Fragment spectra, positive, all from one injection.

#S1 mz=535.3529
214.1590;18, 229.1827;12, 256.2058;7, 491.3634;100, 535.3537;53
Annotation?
Precursor loses CO2 to 491.3634. Best ion formula, uncertain: C33H47N2O4+. Estimated probability 0.85. tR 7.7 min.

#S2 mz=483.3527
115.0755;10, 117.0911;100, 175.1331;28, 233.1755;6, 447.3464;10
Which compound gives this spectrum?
[M+H]+ of C24H50O9; best candidate, uncertain: PPG (8), CC(O)COC(C)COC(C)COC(C)COC(C)COC(C)COC(C)COC(C)CO. Estimated probability 0.63. tR 7.8 min.
Structure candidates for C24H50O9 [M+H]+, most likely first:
  PPG (8), CC(O)COC(C)COC(C)COC(C)COC(C)COC(C)COC(C)COC(C)CO, p=63%
  CC(O)COC(C)COC(C)COC(C)COCC(C)OCC(C)OCC(C)OCC(C)O, p=6%
  OCCCOCCCOCCCOCCCOCCCOCCCOCCCOCCCO, p=6%
  not listed, p=25%

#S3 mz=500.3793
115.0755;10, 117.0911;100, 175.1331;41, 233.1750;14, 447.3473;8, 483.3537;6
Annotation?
Likely PPG (8), CC(O)COC(C)COC(C)COC(C)COC(C)COC(C)COC(C)COC(C)CO (C24H50O9, [M+NH4]+). Estimated probability 0.77. tR 7.8 min.
Structure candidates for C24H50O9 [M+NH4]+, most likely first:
  PPG (8), CC(O)COC(C)COC(C)COC(C)COC(C)COC(C)COC(C)COC(C)CO, p=77%
  OCCCOCCCOCCCOCCCOCCCOCCCOCCCOCCCO, p=5%
  CC(O)COC(C)COC(C)COC(C)COCC(C)OCC(C)OCC(C)OCC(C)O, p=4%
  not listed, p=14%

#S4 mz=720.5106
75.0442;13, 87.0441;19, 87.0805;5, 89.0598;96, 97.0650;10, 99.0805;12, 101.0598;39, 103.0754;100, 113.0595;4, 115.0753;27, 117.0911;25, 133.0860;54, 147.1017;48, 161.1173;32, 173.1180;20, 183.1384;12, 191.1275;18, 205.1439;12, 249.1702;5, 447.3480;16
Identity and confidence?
Best ion formula, uncertain: C34H74NO14+. Estimated probability 0.65. tR 7.8 min.

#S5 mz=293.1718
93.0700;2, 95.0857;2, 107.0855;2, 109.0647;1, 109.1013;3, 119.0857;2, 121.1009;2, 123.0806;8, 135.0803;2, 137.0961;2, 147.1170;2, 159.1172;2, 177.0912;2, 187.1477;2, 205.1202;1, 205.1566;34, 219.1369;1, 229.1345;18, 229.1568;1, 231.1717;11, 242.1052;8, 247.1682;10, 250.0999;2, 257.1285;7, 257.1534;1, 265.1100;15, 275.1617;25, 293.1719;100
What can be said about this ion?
Precursor loses H2O to 275.1617. Ion C15H26NaO4+, likely [M+Na]+ of C15H26O4; structure open. This scan alone may not settle the call. Estimated probability 0.73. tR 7.8 min.

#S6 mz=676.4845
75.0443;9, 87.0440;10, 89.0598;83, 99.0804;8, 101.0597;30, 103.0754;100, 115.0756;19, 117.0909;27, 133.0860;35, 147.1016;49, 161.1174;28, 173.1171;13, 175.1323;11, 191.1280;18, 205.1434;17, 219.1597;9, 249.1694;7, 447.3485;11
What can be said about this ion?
Ion C32H70NO13+, likely [M+NH4]+ of C32H66O13; structure open. Estimated probability 0.82. tR 7.8 min.

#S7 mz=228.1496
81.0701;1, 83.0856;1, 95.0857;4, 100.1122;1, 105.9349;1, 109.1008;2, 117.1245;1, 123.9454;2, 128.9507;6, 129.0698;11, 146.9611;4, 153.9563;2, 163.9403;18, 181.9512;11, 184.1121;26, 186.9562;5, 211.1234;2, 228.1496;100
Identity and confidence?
Best ion formula, uncertain: C14H18N3+. tR 7.9 min.

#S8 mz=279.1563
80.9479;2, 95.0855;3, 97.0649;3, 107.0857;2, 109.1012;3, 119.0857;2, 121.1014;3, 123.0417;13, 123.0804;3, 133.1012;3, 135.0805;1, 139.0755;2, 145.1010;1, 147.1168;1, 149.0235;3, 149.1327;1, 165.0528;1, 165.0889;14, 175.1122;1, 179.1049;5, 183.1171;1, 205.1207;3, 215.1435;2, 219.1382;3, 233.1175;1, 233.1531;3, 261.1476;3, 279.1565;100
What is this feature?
Best ion formula, uncertain: C14H24NaO4+. This ion alone may not settle the call. Estimated probability 0.64. tR 7.9 min.

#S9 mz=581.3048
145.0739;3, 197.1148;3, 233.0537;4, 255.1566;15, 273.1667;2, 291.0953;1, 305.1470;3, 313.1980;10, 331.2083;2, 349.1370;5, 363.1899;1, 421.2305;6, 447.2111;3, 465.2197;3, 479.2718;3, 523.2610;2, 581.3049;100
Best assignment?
Best ion formula, uncertain: C27H46N2NaO10+. Estimated probability 0.54. tR 7.9 min.

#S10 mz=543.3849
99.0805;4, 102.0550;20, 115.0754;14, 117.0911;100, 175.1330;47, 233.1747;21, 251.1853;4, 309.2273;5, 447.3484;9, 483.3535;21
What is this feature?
Low-mass fragments fit 117.0911 C6H13O2+, 115.0754 C6H11O2+, 102.0550 C4H8NO2+. No confident formula. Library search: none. tR 7.9 min.

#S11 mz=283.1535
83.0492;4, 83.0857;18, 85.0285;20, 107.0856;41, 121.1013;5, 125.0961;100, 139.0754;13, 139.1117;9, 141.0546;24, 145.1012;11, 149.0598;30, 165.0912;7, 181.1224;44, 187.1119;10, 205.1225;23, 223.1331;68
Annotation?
Precursor loses C2H4O2 to 223.1331. Ion C15H23O5+, likely [M+H]+ of C15H22O5; structure open. Estimated probability 0.89. tR 7.9 min.

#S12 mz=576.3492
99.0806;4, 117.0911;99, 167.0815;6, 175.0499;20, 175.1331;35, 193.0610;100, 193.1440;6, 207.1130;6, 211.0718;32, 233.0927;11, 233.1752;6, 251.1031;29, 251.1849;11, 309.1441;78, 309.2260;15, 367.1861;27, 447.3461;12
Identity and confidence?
Ion C27H50N3O10+, likely [M+NH4]+ of C27H46N2O10; structure open. This ion alone may not settle the call. Estimated probability 0.74. tR 8.0 min.

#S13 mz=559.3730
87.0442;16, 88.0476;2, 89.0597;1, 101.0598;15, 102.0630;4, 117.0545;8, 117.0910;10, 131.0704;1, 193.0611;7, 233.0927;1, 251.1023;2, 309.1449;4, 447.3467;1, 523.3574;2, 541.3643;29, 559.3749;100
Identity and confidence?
Low-mass fragments fit 117.0910 C6H13O2+, 101.0598 C5H9O2+, 87.0442 C4H7O2+. Ranked ion formulas (unconfirmed): C32H51N2O6+ 0.68. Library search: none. tR 8.0 min.

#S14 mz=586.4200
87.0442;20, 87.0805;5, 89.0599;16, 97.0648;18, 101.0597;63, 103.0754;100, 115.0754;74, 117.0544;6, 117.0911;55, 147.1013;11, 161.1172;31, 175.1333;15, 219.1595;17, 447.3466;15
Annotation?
Low-mass fragments fit 115.0754 C6H11O2+, 103.0754 C5H11O2+, 101.0597 C5H9O2+. No confident formula. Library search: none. tR 8.0 min.

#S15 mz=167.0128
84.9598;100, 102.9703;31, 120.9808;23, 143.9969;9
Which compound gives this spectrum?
Reads as inorganic or metal-containing ion. Estimated probability 0.80. tR 8.0 min.

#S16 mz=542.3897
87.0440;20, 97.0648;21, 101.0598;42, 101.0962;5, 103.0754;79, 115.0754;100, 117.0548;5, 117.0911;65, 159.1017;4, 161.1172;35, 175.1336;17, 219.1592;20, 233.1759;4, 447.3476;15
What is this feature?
Best ion formula, uncertain: C26H56NO10+. Estimated probability 0.53. tR 8.0 min.

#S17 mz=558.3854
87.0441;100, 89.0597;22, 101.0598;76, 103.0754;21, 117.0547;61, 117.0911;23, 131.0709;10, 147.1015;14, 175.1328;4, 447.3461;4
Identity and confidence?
Ion C26H56NO11+, likely [M+NH4]+ of C26H52O11; structure open. Estimated probability 0.84. tR 8.1 min.
Structure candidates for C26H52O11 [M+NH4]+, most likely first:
  CCOC(=O)CCOCCOCCOCCOCCOCCOCCOCCOCCOCC(C)CC, p=5%
  CCCCCCOCCOCCOCCOCCOCCOCCOCCOCCOCCC(=O)OC, p=5%
  not listed, p=90%

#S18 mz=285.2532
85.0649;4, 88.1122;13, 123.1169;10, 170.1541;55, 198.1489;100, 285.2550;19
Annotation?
[M+H]+ of C16H32N2O2; best candidate, uncertain: N,N'-dipentylhexanediamide, CCCCCNC(=O)CCCCC(=O)NCCCCC. Estimated probability 0.58. tR 8.1 min.
Structure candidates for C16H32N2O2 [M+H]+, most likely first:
  N,N'-dipentylhexanediamide, CCCCCNC(=O)CCCCC(=O)NCCCCC, p=58%
  N,N'-bis(3-methylbutyl)hexanediamide, CC(C)CCNC(=O)CCCCC(=O)NCCC(C)C, p=6%
  not listed, p=36%

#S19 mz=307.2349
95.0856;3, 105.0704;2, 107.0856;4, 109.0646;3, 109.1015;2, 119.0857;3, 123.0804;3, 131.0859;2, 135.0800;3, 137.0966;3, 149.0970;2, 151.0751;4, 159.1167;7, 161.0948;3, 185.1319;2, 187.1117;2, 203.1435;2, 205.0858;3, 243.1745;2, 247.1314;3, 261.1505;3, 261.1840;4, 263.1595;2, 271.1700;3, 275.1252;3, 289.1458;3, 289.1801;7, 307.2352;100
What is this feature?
The ion is C16H32N2NaO2+. This ion alone may not settle the call. tR 8.1 min.

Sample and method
Source: Pseudo-nitzschia subpacifica
MS platform: Q-Exactive
Extract: unfiltered
Material: culture dissolved organic matter
Dataset: Pseudonitzschia Metabolomes
Accession: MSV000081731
